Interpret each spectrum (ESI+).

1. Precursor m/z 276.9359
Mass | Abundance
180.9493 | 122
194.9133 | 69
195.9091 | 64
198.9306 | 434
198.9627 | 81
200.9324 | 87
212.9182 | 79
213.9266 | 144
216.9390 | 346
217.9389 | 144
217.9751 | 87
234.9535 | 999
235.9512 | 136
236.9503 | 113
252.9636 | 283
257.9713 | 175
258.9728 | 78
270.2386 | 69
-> Likely inorganic or metal-containing ion. Estimated probability 0.80. RT = 971 s

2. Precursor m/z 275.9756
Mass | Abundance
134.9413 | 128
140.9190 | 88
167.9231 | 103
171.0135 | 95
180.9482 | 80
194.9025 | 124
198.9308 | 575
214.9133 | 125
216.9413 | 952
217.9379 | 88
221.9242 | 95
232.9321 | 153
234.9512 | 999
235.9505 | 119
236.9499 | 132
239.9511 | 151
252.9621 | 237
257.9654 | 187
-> Likely inorganic or metal-containing ion. Estimated probability 0.80. RT = 1268 s

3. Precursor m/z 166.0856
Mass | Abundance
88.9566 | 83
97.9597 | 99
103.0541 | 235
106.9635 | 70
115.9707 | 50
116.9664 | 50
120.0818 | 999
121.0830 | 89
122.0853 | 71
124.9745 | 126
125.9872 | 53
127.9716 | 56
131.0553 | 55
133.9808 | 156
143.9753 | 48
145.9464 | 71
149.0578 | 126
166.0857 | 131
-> C9H12NO2+; most likely C9H11NO2 as [M+H]+. No structure assigned. Estimated probability 0.85. RT = 789 s.
Annotated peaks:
- 103.0541 = C8H7+
- 120.0818 = C8H10N+
- 166.0857 = C9H12NO2+ (precursor)

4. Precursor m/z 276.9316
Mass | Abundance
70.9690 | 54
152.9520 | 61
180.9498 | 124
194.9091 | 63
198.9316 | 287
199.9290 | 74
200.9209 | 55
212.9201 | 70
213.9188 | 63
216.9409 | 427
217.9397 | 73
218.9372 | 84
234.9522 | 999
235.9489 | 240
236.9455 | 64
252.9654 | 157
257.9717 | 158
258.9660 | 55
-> Likely inorganic or metal-containing ion. Estimated probability 0.80. RT = 1150 s

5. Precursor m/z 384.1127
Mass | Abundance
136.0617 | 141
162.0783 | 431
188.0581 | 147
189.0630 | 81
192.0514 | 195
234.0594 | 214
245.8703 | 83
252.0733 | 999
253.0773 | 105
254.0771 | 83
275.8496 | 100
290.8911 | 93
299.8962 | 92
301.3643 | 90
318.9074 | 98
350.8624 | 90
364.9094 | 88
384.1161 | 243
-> [M+H]+ of C14H17N5O8, probably S-N6-succinyladenosine, O=C(O)CC(Nc1ncnc2c1ncn2C1OC(CO)C(O)C1O)C(=O)O. Estimated probability 0.79. RT = 830 s.
Candidates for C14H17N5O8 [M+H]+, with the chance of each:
- S-N6-succinyladenosine, O=C(O)CC(Nc1ncnc2c1ncn2C1OC(CO)C(O)C1O)C(=O)O (0.79)
- O=C(O)CN(CC(=O)O)c1ncnc2c1ncn2C1OC(CO)C(O)C1O (0.03)
- other (0.18)
Annotated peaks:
- 162.0783 = C7H8N5+
- 188.0581 = C8H6N5O+
- 189.0630 = C5H9N4O4+
- 234.0594 = C8H12NO7+
- 252.0733 = C9H10N5O4+ (*n1cnc2c(NC(CC(=O)O)C(=O)O)ncnc21)
- 384.1161 = C14H18N5O8+ (precursor)

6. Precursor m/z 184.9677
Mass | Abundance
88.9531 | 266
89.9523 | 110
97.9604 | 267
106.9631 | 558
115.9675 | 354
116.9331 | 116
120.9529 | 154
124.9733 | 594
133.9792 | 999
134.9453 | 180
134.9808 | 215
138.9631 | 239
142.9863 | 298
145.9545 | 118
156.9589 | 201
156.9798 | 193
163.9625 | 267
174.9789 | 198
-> Likely inorganic or metal-containing ion. Estimated probability 0.80. RT = 570 s

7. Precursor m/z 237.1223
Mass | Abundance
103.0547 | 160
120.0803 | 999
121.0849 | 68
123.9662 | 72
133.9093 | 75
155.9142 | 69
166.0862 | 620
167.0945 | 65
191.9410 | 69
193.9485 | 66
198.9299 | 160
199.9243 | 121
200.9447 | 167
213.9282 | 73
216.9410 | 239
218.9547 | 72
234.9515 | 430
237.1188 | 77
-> C12H17N2O3+; most likely C12H16N2O3 as [M+H]+. No structure assigned. Likely class: Carboxylic acids and derivatives. Estimated probability 0.75. RT = 870 s.
Candidates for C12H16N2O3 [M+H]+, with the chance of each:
- beta-Ala-Phe, NCCC(=O)NC(Cc1ccccc1)C(=O)O (0.21)
- Ala-phe, CC(N)C(=O)NC(Cc1ccccc1)C(=O)O (0.19)
- other (0.60)
Annotated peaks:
- 103.0547 = C8H7+
- 120.0803 = C8H10N+
- 166.0862 = C9H12NO2+

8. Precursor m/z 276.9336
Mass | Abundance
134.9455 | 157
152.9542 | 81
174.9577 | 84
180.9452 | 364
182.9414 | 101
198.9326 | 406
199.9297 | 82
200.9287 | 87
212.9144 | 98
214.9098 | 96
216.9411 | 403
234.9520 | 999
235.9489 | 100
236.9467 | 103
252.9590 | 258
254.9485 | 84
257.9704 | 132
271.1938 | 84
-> Likely inorganic or metal-containing ion. Estimated probability 0.80. RT = 632 s

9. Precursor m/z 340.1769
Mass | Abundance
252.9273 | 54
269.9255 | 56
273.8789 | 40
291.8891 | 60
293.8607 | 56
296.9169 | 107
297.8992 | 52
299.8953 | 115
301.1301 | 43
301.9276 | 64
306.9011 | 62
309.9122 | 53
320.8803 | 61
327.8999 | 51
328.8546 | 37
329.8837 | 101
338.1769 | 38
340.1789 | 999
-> Tentative composition C18H22N5O2+. RT = 1184 s

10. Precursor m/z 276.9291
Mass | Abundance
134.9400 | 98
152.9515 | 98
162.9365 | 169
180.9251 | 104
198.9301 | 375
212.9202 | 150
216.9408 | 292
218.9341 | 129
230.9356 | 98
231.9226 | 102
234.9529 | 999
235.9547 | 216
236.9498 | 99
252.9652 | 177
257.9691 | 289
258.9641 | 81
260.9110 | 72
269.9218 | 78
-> Likely inorganic or metal-containing ion. Estimated probability 0.80. RT = 766 s

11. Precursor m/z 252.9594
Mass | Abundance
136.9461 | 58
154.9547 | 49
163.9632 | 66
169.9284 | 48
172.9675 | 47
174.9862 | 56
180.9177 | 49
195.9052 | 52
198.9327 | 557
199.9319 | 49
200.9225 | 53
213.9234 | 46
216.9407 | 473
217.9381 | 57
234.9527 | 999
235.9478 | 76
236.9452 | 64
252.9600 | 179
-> Likely inorganic or metal-containing ion. Estimated probability 0.80. RT = 514 s

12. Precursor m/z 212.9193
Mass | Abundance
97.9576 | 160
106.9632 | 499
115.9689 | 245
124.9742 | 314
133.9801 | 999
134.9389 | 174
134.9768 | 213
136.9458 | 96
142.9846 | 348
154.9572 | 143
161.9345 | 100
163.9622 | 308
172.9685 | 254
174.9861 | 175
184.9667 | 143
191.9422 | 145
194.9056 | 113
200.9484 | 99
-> Likely inorganic or metal-containing ion. Estimated probability 0.80. RT = 661 s

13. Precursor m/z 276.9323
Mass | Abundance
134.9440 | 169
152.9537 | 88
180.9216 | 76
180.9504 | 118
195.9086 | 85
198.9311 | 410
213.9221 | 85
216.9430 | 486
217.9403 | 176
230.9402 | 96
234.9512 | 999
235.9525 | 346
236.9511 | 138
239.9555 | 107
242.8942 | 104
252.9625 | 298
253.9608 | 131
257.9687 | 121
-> Likely inorganic or metal-containing ion. Estimated probability 0.80. RT = 1180 s

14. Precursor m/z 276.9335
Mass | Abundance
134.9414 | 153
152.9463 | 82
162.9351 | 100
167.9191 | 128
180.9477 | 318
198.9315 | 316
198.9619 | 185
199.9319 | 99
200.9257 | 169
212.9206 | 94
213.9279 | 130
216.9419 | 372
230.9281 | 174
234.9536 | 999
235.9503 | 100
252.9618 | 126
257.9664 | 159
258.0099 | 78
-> Likely inorganic or metal-containing ion. Estimated probability 0.80. RT = 492 s

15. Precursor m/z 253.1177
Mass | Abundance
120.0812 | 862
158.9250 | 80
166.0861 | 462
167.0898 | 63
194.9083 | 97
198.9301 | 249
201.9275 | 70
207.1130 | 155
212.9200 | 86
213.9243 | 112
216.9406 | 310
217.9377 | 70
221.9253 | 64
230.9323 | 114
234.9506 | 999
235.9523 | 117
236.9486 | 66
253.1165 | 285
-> Tentative composition C12H17N2O4+. RT = 848 s

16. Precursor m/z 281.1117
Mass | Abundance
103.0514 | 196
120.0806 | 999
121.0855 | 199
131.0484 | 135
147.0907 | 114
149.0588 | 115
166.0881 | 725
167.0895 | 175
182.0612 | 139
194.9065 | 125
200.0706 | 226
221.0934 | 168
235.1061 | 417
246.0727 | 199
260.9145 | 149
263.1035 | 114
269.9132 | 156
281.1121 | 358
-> Tentatively Asp-Phe, NC(CC(=O)O)C(=O)NC(Cc1ccccc1)C(=O)O or a related isomer (C13H16N2O5, [M+H]+). Likely class: Carboxylic acids and derivatives. Estimated probability 0.56. RT = 905 s.
Candidates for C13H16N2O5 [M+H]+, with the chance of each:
- Asp-Phe, NC(CC(=O)O)C(=O)NC(Cc1ccccc1)C(=O)O (0.56)
- H-phe-asp-oh, NC(Cc1ccccc1)C(=O)NC(CC(=O)O)C(=O)O (0.04)
- beta-aspartyl-phenylalanine, NC(CC(=O)NC(Cc1ccccc1)C(=O)O)C(=O)O (0.04)
- other (0.36)
Annotated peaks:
- 103.0514 = C3H7N2O2+
- 120.0806 = C8H10N+
- 131.0484 = C9H7O+
- 147.0907 = C9H11N2+
- 149.0588 = C9H9O2+
- 166.0881 = C9H12NO2+
- 182.0612 = C12H8NO+
- 200.0706 = C12H10NO2+
- 221.0934 = C11H13N2O3+
- 235.1061 = C12H15N2O3+
- 263.1035 = C13H15N2O4+
- 281.1121 = C13H17N2O5+ (precursor)

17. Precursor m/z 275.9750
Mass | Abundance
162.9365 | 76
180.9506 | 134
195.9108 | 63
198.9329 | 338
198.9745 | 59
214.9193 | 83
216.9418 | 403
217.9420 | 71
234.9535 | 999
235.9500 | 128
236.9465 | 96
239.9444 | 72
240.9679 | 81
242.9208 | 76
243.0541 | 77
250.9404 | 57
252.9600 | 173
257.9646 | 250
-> Likely inorganic or metal-containing ion. A better scan would help confirm this. Estimated probability 0.78. RT = 906 s

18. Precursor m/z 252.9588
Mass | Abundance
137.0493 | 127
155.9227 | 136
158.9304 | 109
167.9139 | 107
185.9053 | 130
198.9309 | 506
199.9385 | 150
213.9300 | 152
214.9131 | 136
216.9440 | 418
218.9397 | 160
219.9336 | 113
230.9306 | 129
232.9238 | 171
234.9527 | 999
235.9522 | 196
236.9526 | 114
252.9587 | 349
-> Likely inorganic or metal-containing ion. A better scan would help confirm this. Estimated probability 0.78. RT = 746 s

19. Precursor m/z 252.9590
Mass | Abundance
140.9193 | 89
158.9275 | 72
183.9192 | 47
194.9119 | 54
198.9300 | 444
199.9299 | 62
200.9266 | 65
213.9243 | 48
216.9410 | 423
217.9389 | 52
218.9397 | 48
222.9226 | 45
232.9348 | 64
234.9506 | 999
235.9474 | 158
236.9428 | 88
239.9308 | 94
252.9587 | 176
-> Likely inorganic or metal-containing ion. Estimated probability 0.80. RT = 546 s

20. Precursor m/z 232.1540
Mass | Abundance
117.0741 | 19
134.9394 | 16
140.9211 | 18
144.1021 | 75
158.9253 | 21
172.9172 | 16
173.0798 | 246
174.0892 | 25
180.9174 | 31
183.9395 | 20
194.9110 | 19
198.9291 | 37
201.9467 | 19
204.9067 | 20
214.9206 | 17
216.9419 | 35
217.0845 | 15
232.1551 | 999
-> Tentative composition C11H22NO4+. Estimated probability 0.53. RT = 824 s.
Annotated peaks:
- 144.1021 = C7H14NO2+
- 173.0798 = C8H13O4+
- 232.1551 = C11H22NO4+ (precursor)

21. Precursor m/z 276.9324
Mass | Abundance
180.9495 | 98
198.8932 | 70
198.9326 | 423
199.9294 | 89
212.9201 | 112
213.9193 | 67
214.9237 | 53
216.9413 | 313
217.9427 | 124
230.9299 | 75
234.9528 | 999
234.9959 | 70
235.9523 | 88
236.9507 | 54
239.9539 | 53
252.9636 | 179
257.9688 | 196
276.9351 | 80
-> Likely inorganic or metal-containing ion. Estimated probability 0.80. RT = 1124 s

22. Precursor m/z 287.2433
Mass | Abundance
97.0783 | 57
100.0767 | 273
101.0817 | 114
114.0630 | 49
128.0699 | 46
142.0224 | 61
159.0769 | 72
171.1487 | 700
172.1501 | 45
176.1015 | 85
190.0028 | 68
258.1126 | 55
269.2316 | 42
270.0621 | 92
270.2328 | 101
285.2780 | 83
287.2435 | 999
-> Tentatively N1,N12-Diacetylspermine, CC(=O)NCCCNCCCCNCCCNC(C)=O (C14H30N4O2, [M+H]+). Estimated probability 0.59. RT = 189 s.
Annotated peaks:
- 100.0767 = C5H10NO+
- 128.0699 = C6H10NO2+
- 171.1487 = C9H19N2O+
- 269.2316 = C14H29N4O+
- 287.2435 = C14H31N4O2+ (precursor)

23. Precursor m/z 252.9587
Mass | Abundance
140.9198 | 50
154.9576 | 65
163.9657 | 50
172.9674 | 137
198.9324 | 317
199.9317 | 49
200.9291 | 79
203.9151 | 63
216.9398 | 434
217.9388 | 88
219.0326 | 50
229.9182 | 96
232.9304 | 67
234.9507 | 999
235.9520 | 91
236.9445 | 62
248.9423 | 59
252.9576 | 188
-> Likely inorganic or metal-containing ion. Estimated probability 0.80. RT = 675 s

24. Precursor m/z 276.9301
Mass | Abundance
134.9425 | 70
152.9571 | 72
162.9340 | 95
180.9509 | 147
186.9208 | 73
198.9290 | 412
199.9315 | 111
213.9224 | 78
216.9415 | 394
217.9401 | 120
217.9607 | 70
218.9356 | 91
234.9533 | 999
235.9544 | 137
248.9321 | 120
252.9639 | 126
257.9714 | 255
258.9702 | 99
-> Likely inorganic or metal-containing ion. Estimated probability 0.80. RT = 912 s

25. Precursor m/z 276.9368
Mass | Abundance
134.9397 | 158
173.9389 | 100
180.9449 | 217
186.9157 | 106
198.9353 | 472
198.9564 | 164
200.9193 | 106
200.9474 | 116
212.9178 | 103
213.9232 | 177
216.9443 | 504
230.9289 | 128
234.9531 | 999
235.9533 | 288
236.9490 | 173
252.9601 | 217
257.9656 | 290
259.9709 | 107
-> Likely inorganic or metal-containing ion. A better scan would help confirm this. Estimated probability 0.77. RT = 636 s

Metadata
Source: Homo sapiens
MS platform: maXis
Study design: Metabolomics of human cystic fibrosis lung tissue samples analysed by mass spectrometry.
Method: maXis instrument
Clinical group: cystic fibrosis
Material: lung tissue
Data set: CysticFibrosis LungTissue
Keywords: Cysticn Fibrosis, lung
